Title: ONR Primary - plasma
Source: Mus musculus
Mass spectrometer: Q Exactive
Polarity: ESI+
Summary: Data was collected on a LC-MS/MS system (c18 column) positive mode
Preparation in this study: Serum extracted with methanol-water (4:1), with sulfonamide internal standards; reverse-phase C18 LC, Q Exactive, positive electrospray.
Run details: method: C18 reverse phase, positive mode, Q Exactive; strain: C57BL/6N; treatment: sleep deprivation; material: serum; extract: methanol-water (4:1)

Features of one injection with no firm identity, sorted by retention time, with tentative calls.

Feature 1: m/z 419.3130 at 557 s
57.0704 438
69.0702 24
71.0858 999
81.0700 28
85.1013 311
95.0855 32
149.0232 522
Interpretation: By mass alone: 85.1013 C6H13+, 71.0858 C5H11+, 57.0704 C4H9+. Candidate ion formulas, none certain: C24H44NaO4+ (87% of fragment height). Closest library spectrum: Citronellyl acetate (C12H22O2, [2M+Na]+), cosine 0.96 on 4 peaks; too weak to name it.

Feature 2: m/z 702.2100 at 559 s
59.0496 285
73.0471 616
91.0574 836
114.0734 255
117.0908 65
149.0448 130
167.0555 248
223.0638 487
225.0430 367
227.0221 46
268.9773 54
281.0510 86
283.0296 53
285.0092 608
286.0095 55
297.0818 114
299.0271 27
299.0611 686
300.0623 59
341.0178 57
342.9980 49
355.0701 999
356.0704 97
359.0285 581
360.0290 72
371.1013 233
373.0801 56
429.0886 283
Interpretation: Reads as siloxane background ion.

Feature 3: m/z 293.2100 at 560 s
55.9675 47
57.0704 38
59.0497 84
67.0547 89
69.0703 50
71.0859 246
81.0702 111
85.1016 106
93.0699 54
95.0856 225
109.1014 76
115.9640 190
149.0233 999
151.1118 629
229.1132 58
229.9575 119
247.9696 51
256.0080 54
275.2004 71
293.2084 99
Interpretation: Candidate ion formulas, none certain: C18H29O3+ (75% of fragment height). Assuming C18H29O3+: peaks explained: 275.2004 C18H27O2+, 151.1118 C10H15O+, 109.1014 C8H13+, 95.0856 C7H11+, 93.0699 C7H9+, 85.1016 C6H13+, 81.0702 C6H9+, 71.0859 C5H11+, 69.0703 C5H9+, 67.0547 C5H7+, 59.0497 C3H7O+.

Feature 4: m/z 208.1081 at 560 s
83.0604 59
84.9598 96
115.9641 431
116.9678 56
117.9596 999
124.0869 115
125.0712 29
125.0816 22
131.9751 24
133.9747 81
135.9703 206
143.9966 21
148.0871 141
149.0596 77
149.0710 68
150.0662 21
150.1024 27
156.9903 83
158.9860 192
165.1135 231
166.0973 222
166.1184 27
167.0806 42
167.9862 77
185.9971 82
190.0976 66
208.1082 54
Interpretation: Tentative composition C10H14N3O2+. This ion alone may not settle the call. Some main peaks are unassigned, so the spectrum may be mixed.

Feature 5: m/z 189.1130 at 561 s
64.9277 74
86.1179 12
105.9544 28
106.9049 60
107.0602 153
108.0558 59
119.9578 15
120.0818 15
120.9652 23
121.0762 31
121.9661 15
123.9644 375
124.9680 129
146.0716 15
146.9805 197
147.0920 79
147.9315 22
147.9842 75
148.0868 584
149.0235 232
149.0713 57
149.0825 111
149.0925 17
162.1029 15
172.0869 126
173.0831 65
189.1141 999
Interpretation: Ion formula C10H13N4+; adduct and structure open. This scan alone may not settle the call.
Fragment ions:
189.1141 C10H13N4+ (precursor)
173.0831 C9H9N4+
172.0869 C10H10N3+
149.0825 C7H9N4+
148.0868 C8H10N3+
147.0920 C9H11N2+
121.0762 C7H9N2+
108.0558 C5H6N3+
107.0602 C6H7N2+

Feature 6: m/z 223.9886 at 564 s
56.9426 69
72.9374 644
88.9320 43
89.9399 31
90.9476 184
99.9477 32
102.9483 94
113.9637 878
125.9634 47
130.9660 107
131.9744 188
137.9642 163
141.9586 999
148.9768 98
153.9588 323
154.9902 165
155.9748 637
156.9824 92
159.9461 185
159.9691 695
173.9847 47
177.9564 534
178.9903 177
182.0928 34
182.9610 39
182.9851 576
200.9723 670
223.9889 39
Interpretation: Reads as inorganic or metal-containing ion.

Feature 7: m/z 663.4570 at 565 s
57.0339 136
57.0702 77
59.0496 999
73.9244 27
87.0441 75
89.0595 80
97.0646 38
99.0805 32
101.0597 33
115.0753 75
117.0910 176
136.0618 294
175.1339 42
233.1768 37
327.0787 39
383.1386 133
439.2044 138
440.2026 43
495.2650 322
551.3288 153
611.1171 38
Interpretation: By mass alone: 136.0618 C5H6N5+, 117.0910 C6H13O2+, 115.0753 C6H11O2+, 89.0595 C4H9O2+, 87.0441 C4H7O2+, 59.0496 C3H7O+, 57.0702 C4H9+, 57.0339 C3H5O+. Possible markers: 136.0618 (protonated adenine).

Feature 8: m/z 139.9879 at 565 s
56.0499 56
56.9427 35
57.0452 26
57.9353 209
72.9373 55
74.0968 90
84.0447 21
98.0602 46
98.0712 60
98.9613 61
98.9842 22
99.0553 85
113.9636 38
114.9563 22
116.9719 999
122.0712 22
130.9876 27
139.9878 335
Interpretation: Probably not a sample metabolite as such: nickel adduct ion, NiC4H6N2+.

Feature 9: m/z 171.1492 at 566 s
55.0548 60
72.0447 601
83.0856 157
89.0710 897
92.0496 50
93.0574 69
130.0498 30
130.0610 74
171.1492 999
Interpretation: Tentatively 3-Cyclohexyl-1,1-dimethylurea, CN(C)C(=O)NC1CCCCC1 (C9H18N2O, [M+H]+).
Ranked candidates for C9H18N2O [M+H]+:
3-Cyclohexyl-1,1-dimethylurea, CN(C)C(=O)NC1CCCCC1 (0.58)
none of these (0.42)
Fragment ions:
171.1492 C9H19N2O+ (precursor)
92.0496 C6H6N+
89.0710 C3H9N2O+
83.0856 C6H11+
72.0447 C3H6NO+
55.0548 C4H7+

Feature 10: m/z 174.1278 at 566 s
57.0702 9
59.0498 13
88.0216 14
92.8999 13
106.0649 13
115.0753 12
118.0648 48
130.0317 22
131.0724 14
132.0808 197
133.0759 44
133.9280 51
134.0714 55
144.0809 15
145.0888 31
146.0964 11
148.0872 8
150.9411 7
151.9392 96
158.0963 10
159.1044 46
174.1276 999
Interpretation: Tentatively 2,2,4-Trimethyl-1,2-dihydroquinoline, CC1=CC(C)(C)Nc2ccccc21 (C12H15N, [M+H]+).
Ranked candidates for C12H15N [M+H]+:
2,2,4-Trimethyl-1,2-dihydroquinoline, CC1=CC(C)(C)Nc2ccccc21 (0.62)
none of these (0.38)
Fragment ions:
174.1276 C12H16N+ (precursor)
159.1044 C11H13N+•
158.0963 C11H12N+
146.0964 C10H12N+
145.0888 C10H11N+•
144.0809 C10H10N+
132.0808 C9H10N+
118.0648 C8H8N+
106.0649 C7H8N+
57.0702 C4H9+

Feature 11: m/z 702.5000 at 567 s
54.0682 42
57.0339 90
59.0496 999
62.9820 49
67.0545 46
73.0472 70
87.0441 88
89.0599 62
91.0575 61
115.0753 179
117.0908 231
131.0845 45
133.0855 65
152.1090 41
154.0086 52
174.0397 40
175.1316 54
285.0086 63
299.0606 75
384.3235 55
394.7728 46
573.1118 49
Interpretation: Tentative composition C34H72NO13+. This spectrum alone may not be enough to confirm it.
Fragment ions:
299.0606 C9H15O11+
133.0855 C6H13O3+
117.0908 C6H13O2+
115.0753 C6H11O2+
89.0599 C4H9O2+
87.0441 C4H7O2+
67.0545 C5H7+
59.0496 C3H7O+
57.0339 C3H5O+

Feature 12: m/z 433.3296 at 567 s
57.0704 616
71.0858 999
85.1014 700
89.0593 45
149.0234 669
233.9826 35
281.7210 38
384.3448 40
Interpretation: C27H45O4+; most likely C27H44O4 as [M+H]+. No structure assigned.
Ranked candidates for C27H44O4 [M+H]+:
CC(C)CCCCCCCOC(=O)c1ccccc1C(=O)OCCCCCCC(C)C (0.14)
2-O-decyl 1-O-nonyl benzene-1,2-dicarboxylate, CCCCCCCCCCOC(=O)c1ccccc1C(=O)OCCCCCCCCC (0.09)
none of these (0.77)
Fragment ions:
149.0234 C8H5O3+
85.1014 C6H13+
71.0858 C5H11+
57.0704 C4H9+

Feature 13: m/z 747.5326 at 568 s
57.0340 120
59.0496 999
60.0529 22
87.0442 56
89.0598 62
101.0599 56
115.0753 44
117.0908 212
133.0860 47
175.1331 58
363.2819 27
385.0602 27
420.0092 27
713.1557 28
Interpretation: By mass alone: 117.0908 C6H13O2+, 101.0599 C5H9O2+, 89.0598 C4H9O2+, 87.0442 C4H7O2+, 59.0496 C3H7O+, 57.0340 C3H5O+.

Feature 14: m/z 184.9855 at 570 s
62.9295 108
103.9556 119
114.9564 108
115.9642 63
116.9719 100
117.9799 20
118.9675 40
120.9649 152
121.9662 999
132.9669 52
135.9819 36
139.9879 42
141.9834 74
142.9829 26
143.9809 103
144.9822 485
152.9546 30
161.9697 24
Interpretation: Reads as inorganic or metal-containing ion.

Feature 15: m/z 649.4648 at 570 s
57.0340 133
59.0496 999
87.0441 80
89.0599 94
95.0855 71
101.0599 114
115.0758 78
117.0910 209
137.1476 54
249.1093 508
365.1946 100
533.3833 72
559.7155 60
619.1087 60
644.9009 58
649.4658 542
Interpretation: Candidate ion formulas, none certain: C36H66NaO8+ (83% of fragment height). The first would be C36H66O8 as [M+Na]+. Assuming C36H66NaO8+: fragment formulas: 533.3833 C30H54NaO6+, 365.1946 C18H30NaO6+, 249.1093 C12H18NaO4+, 117.0910 C6H13O2+, 115.0758 C6H11O2+, 101.0599 C5H9O2+, 95.0855 C7H11+, 87.0441 C4H7O2+, 59.0496 C3H7O+, 57.0340 C3H5O+.

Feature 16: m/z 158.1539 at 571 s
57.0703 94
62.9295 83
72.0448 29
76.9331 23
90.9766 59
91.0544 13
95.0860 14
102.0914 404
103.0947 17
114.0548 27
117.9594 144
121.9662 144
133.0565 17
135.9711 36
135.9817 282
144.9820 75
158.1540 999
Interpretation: C9H20NO+; most likely C9H19NO as [M+H]+. No structure assigned.

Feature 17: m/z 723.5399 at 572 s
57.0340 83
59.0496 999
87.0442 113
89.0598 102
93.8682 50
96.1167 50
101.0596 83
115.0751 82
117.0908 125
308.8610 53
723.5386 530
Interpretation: Candidate ion formulas, none certain: C42H75O9+ (81% of fragment height). The first would be C42H74O9 as [M+H]+. Assuming C42H75O9+: fragment formulas: 117.0908 C6H13O2+, 115.0751 C6H11O2+, 101.0596 C5H9O2+, 87.0442 C4H7O2+, 59.0496 C3H7O+, 57.0340 C3H5O+.

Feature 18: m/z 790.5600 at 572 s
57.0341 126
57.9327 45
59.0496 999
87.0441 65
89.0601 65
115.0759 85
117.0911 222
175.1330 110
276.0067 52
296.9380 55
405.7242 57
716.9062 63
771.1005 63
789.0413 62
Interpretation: By mass alone: 117.0911 C6H13O2+, 115.0759 C6H11O2+, 89.0601 C4H9O2+, 87.0441 C4H7O2+, 59.0496 C3H7O+, 57.0341 C3H5O+.

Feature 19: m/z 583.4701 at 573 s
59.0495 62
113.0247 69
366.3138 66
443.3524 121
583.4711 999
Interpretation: Tentative composition C36H64NaO4+. This ion alone may not settle the call.
Fragment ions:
583.4711 C36H64NaO4+ (precursor)
443.3524 C29H47O3+
59.0495 C3H7O+
